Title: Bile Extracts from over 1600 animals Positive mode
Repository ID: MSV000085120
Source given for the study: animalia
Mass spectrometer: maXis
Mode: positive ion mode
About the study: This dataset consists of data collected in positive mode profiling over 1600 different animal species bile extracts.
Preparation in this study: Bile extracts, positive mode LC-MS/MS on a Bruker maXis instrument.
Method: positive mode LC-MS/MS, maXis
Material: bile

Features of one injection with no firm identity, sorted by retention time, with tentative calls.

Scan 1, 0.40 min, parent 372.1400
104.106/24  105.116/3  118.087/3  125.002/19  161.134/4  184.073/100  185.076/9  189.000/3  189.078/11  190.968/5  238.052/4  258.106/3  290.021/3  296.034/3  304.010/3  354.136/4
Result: Likely formula C13H26NO9P ([M+H]+, ion C13H27NO9P+). Class: Glycerophospholipids.
Assigned peaks: 104.106: C5H14NO+ | 184.073: C5H15NO4P+ loss of C8H12O5

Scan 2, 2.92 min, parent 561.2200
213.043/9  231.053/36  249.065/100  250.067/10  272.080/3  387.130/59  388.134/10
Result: Tentative composition C26H41O9S2+. Another ion of the same compound would help confirm this.

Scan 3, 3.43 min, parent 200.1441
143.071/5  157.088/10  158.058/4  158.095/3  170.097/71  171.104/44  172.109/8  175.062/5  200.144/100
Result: Likely formula C14H17N ([M+H]+, ion C14H18N+). A better scan would help confirm this.
Assigned peaks: 170.097: C12H12N+ loss of C2H6 | 200.144: precursor

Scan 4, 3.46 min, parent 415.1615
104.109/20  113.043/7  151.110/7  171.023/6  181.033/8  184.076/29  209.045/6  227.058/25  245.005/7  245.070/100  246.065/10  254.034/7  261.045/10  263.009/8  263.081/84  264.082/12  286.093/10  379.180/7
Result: Tentative composition C20H28KN2O5+. Another ion of the same compound would help confirm this.
Assigned peaks: 184.076: C12H10NO+ | 209.045: C10H9O5+ | 227.058: C11H12KN2O+ loss of C9H16O4 | 245.070: C11H14KN2O2+ loss of C9H14O3 | 263.009: C9H8KN2O5+ loss of C11H20 | 263.081: C11H16KN2O3+ loss of C9H12O2

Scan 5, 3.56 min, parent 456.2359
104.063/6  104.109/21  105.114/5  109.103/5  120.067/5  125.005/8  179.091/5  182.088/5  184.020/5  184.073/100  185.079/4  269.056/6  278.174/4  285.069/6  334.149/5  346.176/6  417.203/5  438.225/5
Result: Tentatively the lipid LPC 11:1;O2 (C19H38NO9P, [M+H]+). A better scan would help confirm this.
Assigned peaks: 120.067: C4H10NO3+ | 179.091: C7H15O5+ | 184.073: C5H15NO4P+ | 278.174: C16H24NO3+ loss of C3H15O6P | 346.176: C16H29NO5P+ loss of C3H10O4 | 438.225: C19H37NO8P+ loss of H2O

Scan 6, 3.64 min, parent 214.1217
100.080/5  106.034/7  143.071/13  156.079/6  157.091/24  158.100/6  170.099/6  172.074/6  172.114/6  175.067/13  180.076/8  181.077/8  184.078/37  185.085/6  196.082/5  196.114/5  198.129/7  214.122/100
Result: Tentative composition C14H16NO+.

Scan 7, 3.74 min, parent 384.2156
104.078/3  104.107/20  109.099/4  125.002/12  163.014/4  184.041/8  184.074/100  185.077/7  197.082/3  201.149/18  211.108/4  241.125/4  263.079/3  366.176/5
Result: Tentatively the lipid LPC 8:0 (C16H34NO7P, [M+H]+). A better scan would help confirm this.
Assigned peaks: 104.107: C5H14NO+ | 184.074: C5H15NO4P+ | 201.149: C11H21O3+ loss of C5H14NO4P

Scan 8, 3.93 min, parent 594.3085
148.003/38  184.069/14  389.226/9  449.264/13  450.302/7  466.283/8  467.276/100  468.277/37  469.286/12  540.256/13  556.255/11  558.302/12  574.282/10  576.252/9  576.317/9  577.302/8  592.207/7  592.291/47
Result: Tentative composition C29H49NNaO8S+. A better scan would help confirm this.
Assigned peaks: 469.286: C22H45O8S+ loss of C7H4NNa | 540.256: C25H43NNaO8S+ loss of C4H6

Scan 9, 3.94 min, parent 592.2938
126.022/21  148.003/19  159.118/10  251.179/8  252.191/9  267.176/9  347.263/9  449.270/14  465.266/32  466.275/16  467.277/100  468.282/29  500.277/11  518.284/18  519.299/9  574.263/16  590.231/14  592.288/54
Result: Tentative composition C29H47NNaO8S+. Another ion of the same compound would help confirm this.
Assigned peaks: 126.022: C2H8NO3S+ | 159.118: C12H15+ | 347.263: C19H39O3S+ | 592.288: precursor

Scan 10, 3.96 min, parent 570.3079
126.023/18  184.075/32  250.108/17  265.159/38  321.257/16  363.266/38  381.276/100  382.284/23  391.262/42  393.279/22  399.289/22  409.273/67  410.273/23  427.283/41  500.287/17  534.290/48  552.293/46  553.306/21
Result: Mass differences fit 2 H2O to 534.290.

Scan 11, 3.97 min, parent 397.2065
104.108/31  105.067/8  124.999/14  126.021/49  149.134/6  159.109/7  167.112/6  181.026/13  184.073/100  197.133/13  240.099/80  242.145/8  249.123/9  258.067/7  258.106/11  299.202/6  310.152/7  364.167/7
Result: Small ions: 149.134 C11H17+, 104.108 C5H14NO+.

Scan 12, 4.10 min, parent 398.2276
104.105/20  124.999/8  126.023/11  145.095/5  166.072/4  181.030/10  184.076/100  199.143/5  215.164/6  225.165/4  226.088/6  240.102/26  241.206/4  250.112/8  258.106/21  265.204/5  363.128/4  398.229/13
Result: Tentatively the lipid LPC 9:0 (C17H36NO7P, [M+H]+).
Assigned peaks: 124.999: C2H6O4P+ | 184.076: C12H10NO+ | 215.164: C12H23O3+ loss of C5H14NO4P | 240.102: C8H19NO5P+ loss of C9H18O2 | 398.229: precursor

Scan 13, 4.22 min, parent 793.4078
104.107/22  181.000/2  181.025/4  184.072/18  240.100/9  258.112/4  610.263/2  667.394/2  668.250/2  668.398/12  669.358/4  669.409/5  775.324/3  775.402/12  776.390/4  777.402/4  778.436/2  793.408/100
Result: Mass differences fit H2O to 775.402. Small ions: 104.107 C5H14NO+.

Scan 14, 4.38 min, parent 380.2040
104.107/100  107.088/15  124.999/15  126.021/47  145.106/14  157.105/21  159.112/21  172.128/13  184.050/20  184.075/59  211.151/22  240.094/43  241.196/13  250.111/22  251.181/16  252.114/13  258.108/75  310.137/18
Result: Small ions: 104.107 C5H14NO+.

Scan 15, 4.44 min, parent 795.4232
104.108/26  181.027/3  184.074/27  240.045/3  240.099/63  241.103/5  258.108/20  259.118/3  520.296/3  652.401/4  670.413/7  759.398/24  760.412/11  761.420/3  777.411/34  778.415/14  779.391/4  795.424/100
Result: Mass differences fit H2O to 777.411. Small ions: 104.108 C5H14NO+.
